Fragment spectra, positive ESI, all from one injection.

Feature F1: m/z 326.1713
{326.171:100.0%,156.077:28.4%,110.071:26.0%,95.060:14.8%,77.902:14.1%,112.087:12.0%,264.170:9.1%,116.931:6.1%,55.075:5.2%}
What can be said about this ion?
C15H24N3O5+; most likely C15H23N3O5 as [M+H]+. No structure assigned. (p = 0.70). Retention time: 86 s.
Ranked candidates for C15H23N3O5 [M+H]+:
O=C(O)CCCCCCCC(=O)NC(Cc1cnc[nH]1)C(=O)O (in silico) 14%
CC(CC(=O)OC(C)(C)C)C(=O)NC(CC1C=NC=N1)C(=O)O 4%
something else 82%
Annotated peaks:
95.060 C5H7N2+
110.071 C5H8N3+
112.087 C5H10N3+
156.077 C6H10N3O2+
326.171 precursor

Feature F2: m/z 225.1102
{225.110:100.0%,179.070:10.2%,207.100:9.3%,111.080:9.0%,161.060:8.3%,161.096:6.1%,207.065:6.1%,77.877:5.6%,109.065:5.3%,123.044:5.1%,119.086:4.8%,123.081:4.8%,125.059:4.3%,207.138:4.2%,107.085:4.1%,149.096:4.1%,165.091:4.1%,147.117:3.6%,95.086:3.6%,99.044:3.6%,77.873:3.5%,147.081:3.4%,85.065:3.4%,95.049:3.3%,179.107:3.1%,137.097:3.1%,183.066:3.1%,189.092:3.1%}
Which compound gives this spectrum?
Tentative composition C10H18NaO4+. The call may need more than this one scan. (p = 0.68). Retention time: 46 s.
Annotated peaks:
85.065 C5H9O+
95.049 C6H7O+
95.086 C7H11+
99.044 C5H7O2+
107.085 C8H11+
109.065 C7H9O+
111.080 C7H11O+
119.086 C9H11+
123.044 C7H7O2+
125.059 C7H9O2+
137.097 C9H13O+
147.081 C10H11O+
149.096 C10H13O+
165.091 C10H13O2+
207.100 C10H16NaO3+
225.110 precursor

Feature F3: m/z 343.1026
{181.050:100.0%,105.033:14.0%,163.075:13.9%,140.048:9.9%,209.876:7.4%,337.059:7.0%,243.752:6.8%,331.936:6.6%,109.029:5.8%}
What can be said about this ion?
Tentatively COc1cc(C(=O)OCC2OC(O)C(O)C(O)C2O)cc(OC)c1O or a related isomer (C15H20O10, [M+H-H2O]+). (p = 0.70). Retention time: 80 s.
Ranked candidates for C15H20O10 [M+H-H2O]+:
COc1cc(C(=O)OCC2OC(O)C(O)C(O)C2O)cc(OC)c1O 70%
something else 30%
Annotated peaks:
105.033 C7H5O+
109.029 C6H5O2+
163.075 C10H11O2+
181.050 C9H9O4+

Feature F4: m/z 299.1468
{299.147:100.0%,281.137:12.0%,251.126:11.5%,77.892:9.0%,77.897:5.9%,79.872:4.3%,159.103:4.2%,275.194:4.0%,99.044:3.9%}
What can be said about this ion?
Tentative composition C13H24NaO6+. Retention time: 76 s.

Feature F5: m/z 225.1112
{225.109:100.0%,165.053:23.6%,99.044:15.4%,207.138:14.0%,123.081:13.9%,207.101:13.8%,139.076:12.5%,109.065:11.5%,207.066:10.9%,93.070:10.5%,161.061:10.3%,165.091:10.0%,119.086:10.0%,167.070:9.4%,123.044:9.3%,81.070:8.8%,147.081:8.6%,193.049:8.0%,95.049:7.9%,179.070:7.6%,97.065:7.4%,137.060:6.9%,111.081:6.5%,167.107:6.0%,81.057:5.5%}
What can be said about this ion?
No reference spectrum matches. No formula scored well. Mass differences fit H2O to 207.101, C2H6O to 179.070. Small ions: 165.091 C10H13O2+, 139.076 C8H11O2+, 137.060 C8H9O2+, 123.044 C7H7O2+, 119.086 C9H11+, 109.065 C7H9O+, 99.044 C5H7O2+, 97.065 C6H9O+, 95.049 C6H7O+, 93.070 C7H9+, 81.070 C6H9+. Retention time: 30 s.

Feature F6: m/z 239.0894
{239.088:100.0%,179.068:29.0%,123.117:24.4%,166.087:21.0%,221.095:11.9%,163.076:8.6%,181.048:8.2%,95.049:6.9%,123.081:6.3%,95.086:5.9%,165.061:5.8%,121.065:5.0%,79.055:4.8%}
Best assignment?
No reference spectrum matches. No formula scored well. Mass differences fit C2H4O2 to 179.068. Small ions: 166.087 C9H12NO2+, 95.086 C7H11+, 95.049 C6H7O+. Retention time: 32 s.

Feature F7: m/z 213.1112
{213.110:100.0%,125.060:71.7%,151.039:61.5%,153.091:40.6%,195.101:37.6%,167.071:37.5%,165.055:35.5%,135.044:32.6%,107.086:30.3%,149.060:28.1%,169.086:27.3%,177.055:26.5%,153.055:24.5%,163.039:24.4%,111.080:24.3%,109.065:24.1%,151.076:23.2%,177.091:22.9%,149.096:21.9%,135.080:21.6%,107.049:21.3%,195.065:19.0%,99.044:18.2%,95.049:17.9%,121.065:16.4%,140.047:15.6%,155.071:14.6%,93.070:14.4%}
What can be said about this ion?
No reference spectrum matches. No formula scored well. Mass differences fit H2O to 195.101, C2H6O to 167.071, C2H4O2 to 153.091, CH2O2 + H2O to 149.096. Small ions: 169.086 C9H13O3+, 167.071 C9H11O3+, 155.071 C8H11O3+, 153.091 C9H13O2+, 153.055 C8H9O3+, 151.076 C9H11O2+, 149.096 C10H13O+, 135.080 C9H11O+, 125.060 C7H9O2+, 121.065 C8H9O+, 111.080 C7H11O+, 109.065 C7H9O+, 107.086 C8H11+, 107.049 C7H7O+, 99.044 C5H7O2+, 95.049 C6H7O+, 93.070 C7H9+. Retention time: 59 s.

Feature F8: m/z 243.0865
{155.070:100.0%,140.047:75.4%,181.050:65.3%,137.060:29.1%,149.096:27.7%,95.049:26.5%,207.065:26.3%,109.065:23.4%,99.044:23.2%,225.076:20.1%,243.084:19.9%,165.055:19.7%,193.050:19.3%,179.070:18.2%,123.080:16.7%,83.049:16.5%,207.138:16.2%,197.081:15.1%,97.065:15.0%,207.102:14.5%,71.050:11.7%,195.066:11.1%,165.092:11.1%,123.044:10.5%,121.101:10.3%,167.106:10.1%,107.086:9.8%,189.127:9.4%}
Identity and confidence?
Tentatively 2,3-dihydroxy-1-(4-hydroxy-3,5-dimethoxyphenyl)propan-1-one, COc1cc(C(=O)C(O)CO)cc(OC)c1O (C11H14O6, [M+H]+). (p = 0.58). Retention time: 78 s.
Ranked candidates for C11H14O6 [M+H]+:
2,3-dihydroxy-1-(4-hydroxy-3,5-dimethoxyphenyl)propan-1-one, COc1cc(C(=O)C(O)CO)cc(OC)c1O 58%
methyl 2-hydroxy-2-(4-hydroxy-3,5-dimethoxyphenyl)acetate, COC(=O)C(O)c1cc(OC)c(O)c(OC)c1 3%
something else 39%
Annotated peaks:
71.050 C4H7O+
83.049 C5H7O+
95.049 C6H7O+
97.065 C6H9O+
99.044 C5H7O2+
107.086 C8H11+
109.065 C7H9O+
121.101 C9H13+
123.044 C7H7O2+
137.060 C8H9O2+
140.047 C7H8O3+•
155.070 C8H11O3+
165.055 C9H9O3+
165.092 C10H13O2+
179.070 C10H11O3+
181.050 C9H9O4+
193.050 C10H9O4+
195.066 C10H11O4+
197.081 C10H13O4+
207.065 C11H11O4+
225.076 C11H13O5+
243.084 precursor

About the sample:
Species: Homo sapiens
Mass spectrometer: Q Exactive
Material: skin swab
Study: Pharm vs Control Skin study
